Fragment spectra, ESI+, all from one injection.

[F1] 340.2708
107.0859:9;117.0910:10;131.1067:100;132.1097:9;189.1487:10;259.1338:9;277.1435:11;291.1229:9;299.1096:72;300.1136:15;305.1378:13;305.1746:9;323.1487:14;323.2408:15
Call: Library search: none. No formula scored well. Small ions: 107.0859 C8H11+. Observed at 401 s.

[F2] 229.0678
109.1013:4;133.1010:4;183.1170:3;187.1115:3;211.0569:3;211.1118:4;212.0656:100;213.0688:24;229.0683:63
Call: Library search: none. No formula scored well. Observed at 486 s.

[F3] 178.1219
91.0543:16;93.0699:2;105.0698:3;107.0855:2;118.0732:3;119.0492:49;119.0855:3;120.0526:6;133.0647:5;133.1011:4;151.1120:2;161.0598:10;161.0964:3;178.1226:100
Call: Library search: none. No formula scored well. Small ions: 133.1011 C10H13+, 119.0855 C9H11+, 105.0698 C8H9+, 91.0543 C7H7+. Commonly read as 91.0543 (benzyl or tropylium), though other structures fit. Observed at 463 s.

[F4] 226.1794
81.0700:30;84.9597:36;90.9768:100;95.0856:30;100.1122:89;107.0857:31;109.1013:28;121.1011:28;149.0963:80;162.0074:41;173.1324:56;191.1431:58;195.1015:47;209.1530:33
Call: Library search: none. No formula scored well. Small ions: 121.1011 C9H13+, 109.1013 C8H13+, 107.0857 C8H11+, 100.1122 C6H14N+, 95.0856 C7H11+, 81.0700 C6H9+. Observed at 474 s.

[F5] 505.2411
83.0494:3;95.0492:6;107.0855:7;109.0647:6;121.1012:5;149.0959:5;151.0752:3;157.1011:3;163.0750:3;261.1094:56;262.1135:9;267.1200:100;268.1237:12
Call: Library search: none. No formula scored well. Small ions: 121.1012 C9H13+, 107.0855 C8H11+. Observed at 441 s.

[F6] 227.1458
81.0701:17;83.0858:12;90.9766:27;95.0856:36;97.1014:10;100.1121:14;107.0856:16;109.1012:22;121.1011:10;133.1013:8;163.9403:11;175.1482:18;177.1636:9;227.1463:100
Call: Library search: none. No formula scored well. Small ions: 121.1011 C9H13+, 109.1012 C8H13+, 107.0856 C8H11+, 97.1014 C7H13+, 95.0856 C7H11+, 83.0858 C6H11+, 81.0701 C6H9+. Observed at 490 s.

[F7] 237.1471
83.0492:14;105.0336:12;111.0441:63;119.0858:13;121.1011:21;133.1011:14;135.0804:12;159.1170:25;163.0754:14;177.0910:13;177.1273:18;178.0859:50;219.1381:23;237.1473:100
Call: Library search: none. No formula scored well. Small ions: 159.1170 C12H15+, 133.1011 C10H13+, 121.1011 C9H13+, 119.0858 C9H11+. Observed at 419 s.

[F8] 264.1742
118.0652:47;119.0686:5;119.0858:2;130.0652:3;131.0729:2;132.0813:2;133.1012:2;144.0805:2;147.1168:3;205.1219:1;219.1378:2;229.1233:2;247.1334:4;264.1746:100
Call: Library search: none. No formula scored well. Small ions: 147.1168 C11H15+, 130.0652 C9H8N+, 118.0652 C8H8N+. Observed at 453 s.

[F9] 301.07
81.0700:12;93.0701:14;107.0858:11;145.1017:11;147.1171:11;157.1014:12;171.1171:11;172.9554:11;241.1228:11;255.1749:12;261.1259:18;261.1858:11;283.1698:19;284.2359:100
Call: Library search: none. No formula scored well. Small ions: 145.1017 C11H13+, 107.0858 C8H11+, 93.0701 C7H9+, 81.0700 C6H9+. Observed at 507 s.

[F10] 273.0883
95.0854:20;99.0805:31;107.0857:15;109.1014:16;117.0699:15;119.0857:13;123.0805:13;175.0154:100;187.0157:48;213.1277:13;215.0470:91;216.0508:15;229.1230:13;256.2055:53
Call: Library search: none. No formula scored well. Small ions: 119.0857 C9H11+, 117.0699 C9H9+, 109.1014 C8H13+, 107.0857 C8H11+, 95.0854 C7H11+. Observed at 458 s.

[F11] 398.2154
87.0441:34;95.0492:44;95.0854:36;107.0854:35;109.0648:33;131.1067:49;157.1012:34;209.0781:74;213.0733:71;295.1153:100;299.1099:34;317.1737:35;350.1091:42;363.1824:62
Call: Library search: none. No formula scored well. Small ions: 157.1012 C12H13+, 107.0854 C8H11+, 95.0854 C7H11+, 87.0441 C4H7O2+. Observed at 450 s.

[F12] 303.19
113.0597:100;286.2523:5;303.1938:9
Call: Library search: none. No formula scored well. Observed at 513 s.

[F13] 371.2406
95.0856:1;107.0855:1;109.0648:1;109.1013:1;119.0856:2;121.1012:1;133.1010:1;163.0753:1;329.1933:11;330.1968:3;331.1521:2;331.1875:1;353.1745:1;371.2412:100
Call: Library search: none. No formula scored well. Small ions: 133.1010 C10H13+, 121.1012 C9H13+, 119.0856 C9H11+, 109.1013 C8H13+, 107.0855 C8H11+, 95.0856 C7H11+. Observed at 500 s.

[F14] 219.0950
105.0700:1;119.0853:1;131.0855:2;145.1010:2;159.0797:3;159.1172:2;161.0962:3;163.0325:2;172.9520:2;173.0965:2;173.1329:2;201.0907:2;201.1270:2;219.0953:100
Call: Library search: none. No formula scored well. Small ions: 159.1172 C12H15+, 145.1010 C11H13+, 131.0855 C10H11+, 119.0853 C9H11+, 105.0700 C8H9+. Observed at 449 s.

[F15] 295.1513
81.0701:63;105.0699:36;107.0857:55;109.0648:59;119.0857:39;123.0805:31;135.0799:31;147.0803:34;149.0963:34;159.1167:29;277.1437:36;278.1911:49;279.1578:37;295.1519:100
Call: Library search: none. No formula scored well. Small ions: 159.1167 C12H15+, 119.0857 C9H11+, 107.0857 C8H11+, 105.0699 C8H9+, 81.0701 C6H9+. Observed at 451 s.

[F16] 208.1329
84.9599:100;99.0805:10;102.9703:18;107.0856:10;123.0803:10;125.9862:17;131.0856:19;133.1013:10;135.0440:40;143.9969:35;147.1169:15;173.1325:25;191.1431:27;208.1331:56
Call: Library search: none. No formula scored well. Small ions: 147.1169 C11H15+, 133.1013 C10H13+, 131.0856 C10H11+, 107.0856 C8H11+. Observed at 438 s.

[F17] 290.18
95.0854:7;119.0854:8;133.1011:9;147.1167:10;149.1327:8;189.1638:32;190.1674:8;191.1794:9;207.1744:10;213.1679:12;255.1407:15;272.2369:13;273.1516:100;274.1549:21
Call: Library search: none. No formula scored well. Small ions: 95.0854 C7H11+. Observed at 499 s.

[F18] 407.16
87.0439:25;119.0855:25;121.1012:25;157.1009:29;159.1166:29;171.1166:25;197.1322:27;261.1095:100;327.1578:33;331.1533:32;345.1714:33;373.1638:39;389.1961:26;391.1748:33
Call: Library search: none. No formula scored well. Small ions: 171.1166 C13H15+, 159.1166 C12H15+, 157.1009 C12H13+, 121.1012 C9H13+, 119.0855 C9H11+, 87.0439 C4H7O2+. Observed at 421 s.

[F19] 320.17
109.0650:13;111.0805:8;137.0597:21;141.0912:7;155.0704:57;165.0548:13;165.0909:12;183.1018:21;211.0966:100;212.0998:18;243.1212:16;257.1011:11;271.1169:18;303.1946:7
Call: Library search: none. No formula scored well. Observed at 503 s.

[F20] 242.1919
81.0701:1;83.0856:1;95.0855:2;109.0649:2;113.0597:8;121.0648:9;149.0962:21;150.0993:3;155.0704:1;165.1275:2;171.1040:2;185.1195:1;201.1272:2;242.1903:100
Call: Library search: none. No formula scored well. Small ions: 95.0855 C7H11+, 83.0856 C6H11+, 81.0701 C6H9+. Observed at 505 s.

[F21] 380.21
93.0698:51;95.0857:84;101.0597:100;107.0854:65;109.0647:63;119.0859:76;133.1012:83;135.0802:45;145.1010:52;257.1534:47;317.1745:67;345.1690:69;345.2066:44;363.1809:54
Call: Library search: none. No formula scored well. Small ions: 145.1010 C11H13+, 133.1012 C10H13+, 119.0859 C9H11+, 107.0854 C8H11+, 95.0857 C7H11+, 93.0698 C7H9+. Observed at 510 s.

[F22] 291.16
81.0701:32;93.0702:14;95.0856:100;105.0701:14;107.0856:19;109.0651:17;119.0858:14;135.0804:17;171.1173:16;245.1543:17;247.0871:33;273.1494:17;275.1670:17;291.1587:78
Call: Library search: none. No formula scored well. Small ions: 171.1173 C13H15+, 119.0858 C9H11+, 109.0651 C7H9O+, 107.0856 C8H11+, 105.0701 C8H9+, 95.0856 C7H11+, 93.0702 C7H9+, 81.0701 C6H9+. Observed at 475 s.

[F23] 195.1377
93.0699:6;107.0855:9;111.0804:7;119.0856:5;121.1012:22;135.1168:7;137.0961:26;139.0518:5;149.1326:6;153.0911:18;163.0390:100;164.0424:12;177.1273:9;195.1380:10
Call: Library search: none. No formula scored well. Small ions: 149.1326 C11H17+, 135.1168 C10H15+, 121.1012 C9H13+, 119.0856 C9H11+, 107.0855 C8H11+, 93.0699 C7H9+. Observed at 406 s.

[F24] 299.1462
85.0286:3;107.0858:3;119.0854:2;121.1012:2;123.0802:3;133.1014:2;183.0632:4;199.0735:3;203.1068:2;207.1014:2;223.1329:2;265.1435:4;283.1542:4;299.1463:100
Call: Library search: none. No formula scored well. Small ions: 133.1014 C10H13+, 121.1012 C9H13+, 119.0854 C9H11+, 107.0858 C8H11+, 85.0286 C4H5O2+. Observed at 378 s.

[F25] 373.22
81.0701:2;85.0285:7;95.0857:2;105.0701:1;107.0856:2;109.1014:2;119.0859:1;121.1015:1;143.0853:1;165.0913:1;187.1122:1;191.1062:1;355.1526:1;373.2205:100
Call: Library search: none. No formula scored well. Small ions: 143.0853 C11H11+, 121.1015 C9H13+, 119.0859 C9H11+, 109.1014 C8H13+, 107.0856 C8H11+, 105.0701 C8H9+, 95.0857 C7H11+, 85.0285 C4H5O2+, 81.0701 C6H9+. Observed at 404 s.

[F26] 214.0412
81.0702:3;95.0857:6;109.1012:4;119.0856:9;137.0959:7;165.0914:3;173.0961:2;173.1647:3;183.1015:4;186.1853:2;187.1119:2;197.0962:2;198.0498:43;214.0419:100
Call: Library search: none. No formula scored well. Observed at 432 s.

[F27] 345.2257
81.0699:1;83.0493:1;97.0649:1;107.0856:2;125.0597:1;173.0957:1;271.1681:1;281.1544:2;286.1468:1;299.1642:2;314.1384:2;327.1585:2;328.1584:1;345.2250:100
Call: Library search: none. No formula scored well. Small ions: 107.0856 C8H11+, 81.0699 C6H9+. Observed at 400 s.

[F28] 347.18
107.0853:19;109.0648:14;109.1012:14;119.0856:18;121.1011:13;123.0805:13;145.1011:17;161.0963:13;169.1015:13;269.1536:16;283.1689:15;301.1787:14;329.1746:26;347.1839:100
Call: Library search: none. No formula scored well. Small ions: 169.1015 C13H13+, 145.1011 C11H13+, 121.1011 C9H13+, 119.0856 C9H11+, 109.1012 C8H13+, 107.0853 C8H11+. Observed at 473 s.

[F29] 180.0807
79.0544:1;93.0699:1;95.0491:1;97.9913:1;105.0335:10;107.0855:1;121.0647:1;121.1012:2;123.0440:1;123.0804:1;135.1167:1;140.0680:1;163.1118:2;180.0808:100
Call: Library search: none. No formula scored well. Observed at 448 s.

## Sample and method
Source given for the study: environmental samples
Acquired on: Q Exactive
Preparation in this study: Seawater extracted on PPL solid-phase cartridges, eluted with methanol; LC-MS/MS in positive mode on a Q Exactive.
Extract: PPL solid-phase extraction
Method: positive mode
Material: seawater dissolved organic matter
Project: Marine DOM Hawaii K-Bay Survey
Tags: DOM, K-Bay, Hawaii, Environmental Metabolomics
